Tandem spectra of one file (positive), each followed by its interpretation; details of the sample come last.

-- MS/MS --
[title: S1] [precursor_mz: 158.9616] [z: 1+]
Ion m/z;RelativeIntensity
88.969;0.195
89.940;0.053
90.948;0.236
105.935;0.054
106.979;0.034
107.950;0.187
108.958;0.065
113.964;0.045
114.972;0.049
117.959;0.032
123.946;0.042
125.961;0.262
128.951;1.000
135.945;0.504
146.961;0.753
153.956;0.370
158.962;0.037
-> Likely inorganic or metal-containing ion. It comes off at 0.5 min.

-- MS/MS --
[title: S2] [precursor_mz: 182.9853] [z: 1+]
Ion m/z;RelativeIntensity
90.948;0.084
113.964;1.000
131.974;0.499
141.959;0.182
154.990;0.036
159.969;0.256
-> Likely inorganic or metal-containing ion. This scan alone may not settle the call. It comes off at 0.5 min.

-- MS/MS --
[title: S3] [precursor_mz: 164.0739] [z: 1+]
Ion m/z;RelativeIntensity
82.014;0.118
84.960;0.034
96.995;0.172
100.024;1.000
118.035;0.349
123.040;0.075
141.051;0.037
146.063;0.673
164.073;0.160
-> The ion is C6H14NO2S+. This scan alone may not settle the call. Some main peaks are unassigned, so the spectrum may be mixed. It comes off at 0.6 min.

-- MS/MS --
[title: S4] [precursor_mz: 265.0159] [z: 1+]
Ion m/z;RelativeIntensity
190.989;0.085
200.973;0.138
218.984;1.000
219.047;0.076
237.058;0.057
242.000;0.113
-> Likely metal adduct ion. It comes off at 0.6 min.

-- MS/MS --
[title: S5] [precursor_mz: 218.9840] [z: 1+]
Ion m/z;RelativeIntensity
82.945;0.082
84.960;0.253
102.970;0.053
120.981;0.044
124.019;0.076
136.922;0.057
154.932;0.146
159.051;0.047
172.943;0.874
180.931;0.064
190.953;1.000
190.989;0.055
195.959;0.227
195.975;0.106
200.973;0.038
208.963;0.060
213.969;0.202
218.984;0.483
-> Likely inorganic or metal-containing ion. It comes off at 0.6 min.

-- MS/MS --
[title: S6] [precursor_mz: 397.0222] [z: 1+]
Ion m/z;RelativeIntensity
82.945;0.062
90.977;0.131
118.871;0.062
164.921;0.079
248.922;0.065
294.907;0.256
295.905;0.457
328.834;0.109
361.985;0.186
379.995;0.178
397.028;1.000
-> Likely inorganic or metal-containing ion. It comes off at 0.6 min.

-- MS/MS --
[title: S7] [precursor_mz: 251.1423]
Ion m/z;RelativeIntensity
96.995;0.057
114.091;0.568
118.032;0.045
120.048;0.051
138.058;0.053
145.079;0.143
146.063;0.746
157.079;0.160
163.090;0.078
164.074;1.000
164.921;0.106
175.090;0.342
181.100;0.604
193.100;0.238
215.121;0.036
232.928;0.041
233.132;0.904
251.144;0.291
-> Tentative formulas, best first: C10H23N2O3S+ (88% of fragment height). Top candidate: [M+H]+ of C10H22N2O3S. If C10H23N2O3S+: peaks explained: 233.132 C10H21N2O2S+, 193.100 C7H17N2O2S+, 181.100 C6H17N2O2S+, 175.090 C7H15N2OS+, 164.074 C6H14NO2S+, 163.090 C6H15N2OS+, 157.079 C7H13N2S+, 146.063 C6H12NOS+, 145.079 C6H13N2S+, 138.058 C4H12NO2S+, 120.048 C4H10NOS+, 118.032 C4H8NOS+, 114.091 C6H12NO+, 96.995 CH5O3S+. Precursor loses H2O to 233.132. It comes off at 0.6 min.

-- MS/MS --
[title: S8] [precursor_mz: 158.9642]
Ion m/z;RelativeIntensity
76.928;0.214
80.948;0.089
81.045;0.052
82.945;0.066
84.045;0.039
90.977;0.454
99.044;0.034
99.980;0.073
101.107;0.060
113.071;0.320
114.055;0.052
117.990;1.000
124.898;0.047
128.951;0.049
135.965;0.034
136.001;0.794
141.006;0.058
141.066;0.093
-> Likely inorganic or metal-containing ion. This scan alone may not settle the call. It comes off at 0.6 min.

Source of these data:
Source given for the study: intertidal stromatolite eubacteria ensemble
Mass spectrometer: Q Exactive
Setting: stromatolite barrage pool
Extract: methanol (100%)
Method: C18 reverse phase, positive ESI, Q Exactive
Site: S5
Material: pool water (dissolved organic matter)
Data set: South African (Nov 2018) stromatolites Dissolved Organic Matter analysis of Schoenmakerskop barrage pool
